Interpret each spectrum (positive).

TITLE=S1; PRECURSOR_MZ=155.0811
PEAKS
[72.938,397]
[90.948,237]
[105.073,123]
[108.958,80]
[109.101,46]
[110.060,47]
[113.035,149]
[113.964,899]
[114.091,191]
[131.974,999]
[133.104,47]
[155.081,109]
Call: Ion formula probably C7H11N2O2+. Another ion of the same compound would help confirm this. Much of the strong signal is not assigned to this ion. The spectrum may be mixed. RT = 634 s CE 30.

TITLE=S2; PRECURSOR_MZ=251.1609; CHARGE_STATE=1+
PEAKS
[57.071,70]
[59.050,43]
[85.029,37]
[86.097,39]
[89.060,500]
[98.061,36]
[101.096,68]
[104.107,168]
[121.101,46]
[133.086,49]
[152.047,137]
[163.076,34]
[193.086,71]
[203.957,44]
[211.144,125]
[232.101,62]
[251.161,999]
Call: Fragments with one fitting formula: 133.086 C6H13O3+, 104.107 C5H14NO+, 101.096 C6H13O+, 89.060 C4H9O2+, 86.097 C5H12N+, 85.029 C4H5O2+. No confident formula. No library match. RT = 628 s CE 30.

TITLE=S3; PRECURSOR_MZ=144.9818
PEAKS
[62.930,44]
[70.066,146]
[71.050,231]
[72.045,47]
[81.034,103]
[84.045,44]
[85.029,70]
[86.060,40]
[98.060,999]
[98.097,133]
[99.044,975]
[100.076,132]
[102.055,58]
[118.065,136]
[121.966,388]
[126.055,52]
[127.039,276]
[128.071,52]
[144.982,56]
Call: No confident formula. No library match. The spectrum may be mixed. RT = 631 s CE 30.

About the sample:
Sample origin: Mus musculus
Acquired on: Thermo Q Exactive Orbitrap
Strain: C57BL/6
Time: day 21 after surgery
Method: positive mode
Treatment: unilateral ischemia-reperfusion (UIR)
Material: kidney
Data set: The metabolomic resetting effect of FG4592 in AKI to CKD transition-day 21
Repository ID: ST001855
